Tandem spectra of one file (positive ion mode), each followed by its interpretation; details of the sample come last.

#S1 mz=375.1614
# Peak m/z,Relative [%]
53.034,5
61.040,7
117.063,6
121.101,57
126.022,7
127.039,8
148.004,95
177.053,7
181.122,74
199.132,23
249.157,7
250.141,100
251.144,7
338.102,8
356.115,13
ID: Fragments with one fitting formula: 127.039 C6H7O3+, 121.101 C9H13+. Formula: undetermined. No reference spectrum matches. Observed at 108 s.

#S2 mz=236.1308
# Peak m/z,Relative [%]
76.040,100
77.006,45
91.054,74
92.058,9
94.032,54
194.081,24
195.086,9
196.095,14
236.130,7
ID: Tentative formulas, best first: C10H22NO3S+ 0.74. The first would be C10H21NO3S as [M+H]+. Under C10H22NO3S+: peaks explained: 94.032 C2H8NOS+, 91.054 C7H7+, 77.006 C2H5OS+, 76.040 C2H6NO2+. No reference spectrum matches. Observed at 108 s.

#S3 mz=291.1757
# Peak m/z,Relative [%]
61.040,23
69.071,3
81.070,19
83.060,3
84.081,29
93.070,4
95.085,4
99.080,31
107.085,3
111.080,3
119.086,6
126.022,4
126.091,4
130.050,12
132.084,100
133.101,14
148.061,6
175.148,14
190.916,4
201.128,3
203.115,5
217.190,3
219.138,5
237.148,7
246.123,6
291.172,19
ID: Fragments with one fitting formula: 133.101 C10H13+, 130.050 C5H8NO3+, 119.086 C9H11+, 84.081 C5H10N+, 81.070 C6H9+. Commonly read as 84.081 (lysine or pipecolate immonium), though other structures fit. Formula: undetermined. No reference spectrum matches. Observed at 108 s.

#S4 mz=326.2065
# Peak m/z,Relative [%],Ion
61.040,6,
70.066,3,C4H8N+
84.081,4,C5H10N+
85.029,5,C4H5O2+
95.060,4,C5H7N2+
103.902,2,
110.071,21,C5H8N3+
116.070,6,C5H10NO2+
119.085,3,C9H11+
126.022,4,
147.081,4,C10H11O+ (C6H17N3O3 lost)
152.082,19,C7H10N3O+ (C9H18O3 lost)
155.118,11,C8H15N2O+ (C8H13NO3 lost)
156.078,6,C6H10N3O2+ (C10H18O2 lost)
162.055,4,C9H8NO2+ (C7H20N2O2 lost)
169.061,19,C7H9N2O3+ (C9H19NO lost)
183.113,16,C9H15N2O2+ (C7H13NO2 lost)
186.052,10,
198.087,5,C8H12N3O3+ (C8H16O lost)
238.191,16,C13H24N3O+ (C3H4O3 lost)
266.009,3,
280.201,5,C15H26N3O2+ (CH2O2 lost)
284.114,3,
284.196,12,C14H26N3O3+ (C2H2O lost)
285.197,4,
309.132,4,
326.206,100,precursor
ID: Ion formula probably C16H28N3O4+. Confidence 0.70. Observed at 109 s.

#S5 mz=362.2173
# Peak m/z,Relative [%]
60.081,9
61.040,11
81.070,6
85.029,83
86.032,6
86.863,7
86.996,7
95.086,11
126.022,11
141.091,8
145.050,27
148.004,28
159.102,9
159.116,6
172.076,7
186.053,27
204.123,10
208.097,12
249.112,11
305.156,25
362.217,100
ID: Fragments with one fitting formula: 159.116 C12H15+, 159.102 C8H15O3+, 95.086 C7H11+, 85.029 C4H5O2+, 81.070 C6H9+, 60.081 C3H10N+. Commonly read as 85.029 (the acylcarnitine marker), though other structures fit. Formula: undetermined. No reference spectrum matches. Observed at 110 s.

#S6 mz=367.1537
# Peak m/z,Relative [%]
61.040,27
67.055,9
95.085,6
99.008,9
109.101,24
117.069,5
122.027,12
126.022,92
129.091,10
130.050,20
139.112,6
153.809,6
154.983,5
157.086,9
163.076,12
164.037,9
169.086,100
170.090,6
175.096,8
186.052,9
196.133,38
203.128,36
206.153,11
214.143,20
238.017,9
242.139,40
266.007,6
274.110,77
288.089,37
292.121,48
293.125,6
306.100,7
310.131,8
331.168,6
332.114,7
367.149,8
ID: Fragments with one fitting formula: 157.086 C8H13O3+, 130.050 C5H8NO3+, 117.069 C9H9+, 109.101 C8H13+, 99.008 C4H3O3+, 95.085 C7H11+, 67.055 C5H7+. Tentative formulas, best first: C14H27N2O7S+ 0.12. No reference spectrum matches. Observed at 110 s.

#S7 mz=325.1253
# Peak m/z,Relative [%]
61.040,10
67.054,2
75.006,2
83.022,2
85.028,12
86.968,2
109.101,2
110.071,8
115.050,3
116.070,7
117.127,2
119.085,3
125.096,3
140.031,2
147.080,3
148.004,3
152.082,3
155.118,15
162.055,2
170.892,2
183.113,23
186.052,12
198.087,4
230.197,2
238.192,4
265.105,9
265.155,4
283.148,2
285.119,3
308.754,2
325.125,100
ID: Neutral losses: C2H4O2 to 265.105. Fragments with one fitting formula: 119.085 C9H11+, 117.127 C7H17O+, 116.070 C5H10NO2+, 115.050 C4H7N2O2+, 110.071 C5H8N3+, 109.101 C8H13+, 85.028 C4H5O2+, 67.054 C5H7+. Commonly read as 110.071 (histidine immonium), though other structures fit. Tentative formulas, best first: C12H17N6O5+ 0.21. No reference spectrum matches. Observed at 111 s.

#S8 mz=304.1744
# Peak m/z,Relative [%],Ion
61.040,6,
70.065,11,
72.045,20,
84.045,6,
86.097,4,
116.070,7,
118.050,100,
119.053,4,
120.081,6,
130.050,6,
132.102,6,
164.071,16,C9H10NO2+ (C5H16O4 lost)
197.128,4,
243.134,5,
244.028,4,
263.139,11,
304.174,13,precursor
ID: Ion formula probably C14H26NO6+. This spectrum alone may not be enough to confirm it. Confidence 0.79. Observed at 111 s.

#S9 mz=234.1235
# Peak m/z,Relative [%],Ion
61.040,22,
76.040,34,C2H6NO2+ (C10H10N2 lost)
86.096,37,C5H12N+ (C7H4N2O2 lost)
91.054,26,C7H7+ (C5H9N3O2 lost)
128.107,82,
129.110,5,
131.086,4,
132.102,19,
133.101,34,C10H13+ (C2H3N3O2 lost)
146.060,100,C9H8NO+ (C3H8N2O lost)
147.063,14,
156.102,20,C8H14NO2+ (C4H2N2 lost)
174.112,25,
192.065,64,
193.068,12,
194.081,12,
198.103,5,C12H12N3+ (2 H2O lost)
216.113,63,C12H14N3O+ (H2O lost)
217.118,4,
234.124,73,precursor
ID: Ion formula probably C12H16N3O2+. Confidence 0.79. Observed at 112 s.

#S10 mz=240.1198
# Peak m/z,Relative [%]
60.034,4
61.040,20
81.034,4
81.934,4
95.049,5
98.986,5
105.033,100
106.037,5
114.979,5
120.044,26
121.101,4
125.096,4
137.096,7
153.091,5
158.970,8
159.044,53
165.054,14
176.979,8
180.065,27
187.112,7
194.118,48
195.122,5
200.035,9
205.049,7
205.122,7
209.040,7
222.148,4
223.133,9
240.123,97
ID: Formula: undetermined. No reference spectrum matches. Observed at 113 s.

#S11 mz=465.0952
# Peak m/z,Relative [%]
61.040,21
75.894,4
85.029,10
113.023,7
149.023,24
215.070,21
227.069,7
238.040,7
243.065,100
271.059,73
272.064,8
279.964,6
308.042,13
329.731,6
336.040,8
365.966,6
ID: Fragments with one fitting formula: 113.023 C5H5O3+, 85.029 C4H5O2+. Tentative formulas, best first: C20H21N2O9S+ 0.39. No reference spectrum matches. Observed at 115 s.

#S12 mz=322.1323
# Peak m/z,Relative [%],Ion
61.040,13,
75.026,80,C3H7S+
81.070,13,C6H9+
84.044,11,C4H6NO+
88.039,41,C3H6NO2+
95.085,22,C7H11+
97.065,28,C6H9O+
102.091,30,C5H12NO+
112.039,23,C5H6NO2+
112.076,9,C6H10NO+
118.032,9,C4H8NOS+
120.081,12,C8H10N+
122.027,36,C3H8NO2S+
123.080,41,C8H11O+ (C5H13NO5S lost)
123.117,10,C9H15+ (C4H9NO6S lost)
130.050,97,C5H8NO3+ (C8H16O3S lost)
141.091,70,C8H13O2+ (C5H11NO4S lost)
146.064,9,C6H12NOS+ (C7H12O5 lost)
163.112,7,C11H15O+ (C2H9NO5S lost)
164.038,27,C5H10NO3S+ (C8H14O3 lost)
191.085,7,
191.106,12,C12H15O2+ (CH9NO4S lost)
192.051,100,C6H10NO6+ (C7H14S lost)
193.139,14,
194.067,38,C6H12NO6+ (C7H12S lost)
199.079,21,C10H15O2S+ (C3H9NO4 lost)
202.107,10,C9H16NO4+ (C4H8O2S lost)
209.118,13,C12H17O3+ (CH7NO3S lost)
217.089,63,C10H17O3S+ (C3H7NO3 lost)
227.128,11,C12H19O4+ (CH5NO2S lost)
235.093,8,
258.116,10,C12H20NO3S+ (CH2O2 + H2O lost)
260.112,13,C11H18NO6+ (C2H6S lost)
276.124,7,
281.097,29,
304.121,9,C13H22NO5S+ (H2O lost)
ID: Ion formula probably C13H24NO6S+. Confidence 0.60. Observed at 118 s.

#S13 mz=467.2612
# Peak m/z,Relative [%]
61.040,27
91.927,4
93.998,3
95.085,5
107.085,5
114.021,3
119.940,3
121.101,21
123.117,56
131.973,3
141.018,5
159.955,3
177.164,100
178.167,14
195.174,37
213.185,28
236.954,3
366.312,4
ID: Fragments with one fitting formula: 123.117 C9H15+, 121.101 C9H13+, 107.085 C8H11+. Formula: undetermined. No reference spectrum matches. Observed at 118 s.

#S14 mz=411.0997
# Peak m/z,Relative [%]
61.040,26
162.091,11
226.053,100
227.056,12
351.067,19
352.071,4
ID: Tentative formulas, best first: C19H18F3N2O3S+ 0.25. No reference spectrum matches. Observed at 119 s.

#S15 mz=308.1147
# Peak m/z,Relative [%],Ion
61.040,8,
67.054,4,C5H7+
91.054,9,C7H7+
93.070,5,C7H9+
95.085,6,C7H11+
109.101,7,C8H13+ (C4H9NO6S lost)
119.085,83,C9H11+ (C3H11NO6S lost)
120.089,11,
122.027,6,C3H8NO2S+ (C9H14O4 lost)
123.080,4,C8H11O+ (C4H11NO5S lost)
126.022,100,C2H8NO3S+ (C10H14O3 lost)
130.050,15,C5H8NO3+ (C7H14O3S lost)
137.096,46,C9H13O+ (C3H9NO5S lost)
138.100,5,
147.080,31,C10H11O+ (C2H11NO5S lost)
165.091,55,C10H13O2+ (C2H9NO4S lost)
166.094,5,
262.111,4,C11H20NO4S+ (CH2O2 lost)
290.105,54,C12H20NO5S+ (H2O lost)
291.108,6,
ID: C12H22NO6S+; most likely C12H21NO6S as [M+H]+. No structure assigned. Confidence 0.86. Observed at 121 s.

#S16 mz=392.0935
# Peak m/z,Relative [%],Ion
162.091,16,C10H12NO+
226.053,100,C10H12NO3S+ (C4H10N2O3S lost)
227.056,12,
351.068,7,C12H19N2O6S2+ (C2H3N lost)
ID: Ion formula probably C14H22N3O6S2+. Another ion of the same compound would help confirm this. Confidence 0.86. Observed at 122 s.

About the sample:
Organism: Rattus norvegicus
Instrument: Q Exactive
Preparation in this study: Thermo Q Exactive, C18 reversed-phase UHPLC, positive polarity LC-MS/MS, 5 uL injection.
This injection: material: urine; method: C18 RP-UHPLC, Q Exactive, positive mode
MassIVE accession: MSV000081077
